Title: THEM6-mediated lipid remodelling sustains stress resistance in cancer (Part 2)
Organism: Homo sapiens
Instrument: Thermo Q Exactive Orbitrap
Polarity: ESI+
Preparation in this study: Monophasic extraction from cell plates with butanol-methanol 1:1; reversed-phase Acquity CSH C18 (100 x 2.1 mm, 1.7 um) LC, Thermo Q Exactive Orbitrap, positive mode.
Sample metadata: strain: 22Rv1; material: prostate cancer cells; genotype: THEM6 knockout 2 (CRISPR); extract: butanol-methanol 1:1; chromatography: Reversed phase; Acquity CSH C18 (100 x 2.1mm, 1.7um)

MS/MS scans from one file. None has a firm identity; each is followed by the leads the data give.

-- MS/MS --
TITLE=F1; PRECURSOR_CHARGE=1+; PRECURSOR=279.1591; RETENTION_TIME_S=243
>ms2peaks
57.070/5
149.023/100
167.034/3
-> Tentatively MEHP, CCCCC(CC)COC(=O)c1ccccc1C(=O)O (C16H22O4, [M+H]+). Class: Benzene and substituted derivatives.
Structure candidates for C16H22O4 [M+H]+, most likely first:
  MEHP, CCCCC(CC)COC(=O)c1ccccc1C(=O)O (65%)
  Octyl hydrogen phthalate, CCCCCCCCOC(=O)c1ccccc1C(=O)O (4%)
  none of these (31%)
Peak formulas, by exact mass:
  57.070 C4H9+
  149.023 C8H5O3+

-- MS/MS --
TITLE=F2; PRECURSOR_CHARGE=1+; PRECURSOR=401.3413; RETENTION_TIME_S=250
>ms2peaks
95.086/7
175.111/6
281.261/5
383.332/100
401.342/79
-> Likely formula C27H44O2 ([M+H]+, ion C27H45O2+).
Structure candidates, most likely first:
  CC(C)CCCC(C)C1CCC2C3=C(CCC21C)C1(C)CCC(O)CC1CC3=O as [M+H]+ (24%)
  cholesta-5,7-dien-3beta,4beta-diol, CC(C)CCCC(C)C1CCC2C3=CC=C4C(O)C(O)CCC4(C)C3CCC21C as [M+H]+ (10%)
  cholestan-6-oxo-3,5-diol (LMST01010126), CC(C)CCCC(C)C1CCC2C3CC(=O)C4(O)CC(O)CCC4(C)C3CCC12C as [M+H-H2O]+ (9%)
  5.alpha.Cholest-7-ene-3.beta.ol-6-one, CC(C)CCCC(C)C1CCC2C3=CC(=O)C4CC(O)CCC4(C)C3CCC21C as [M+H]+ (4%)
  CC(C)CCCC(C)C1CCC2C3CC(=O)C4(O)CC=CCC4(C)C3CCC12C as [M+H]+ (in silico) (3%)
  none of these (50%)
Peak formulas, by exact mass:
  95.086 C7H11+
  175.111 C12H15O+
  383.332 C27H43O+ loss of H2O
  401.342 precursor

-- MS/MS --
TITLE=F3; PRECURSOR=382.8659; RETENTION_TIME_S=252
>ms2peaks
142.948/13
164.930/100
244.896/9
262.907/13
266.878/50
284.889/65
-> Likely inorganic or metal-containing ion.
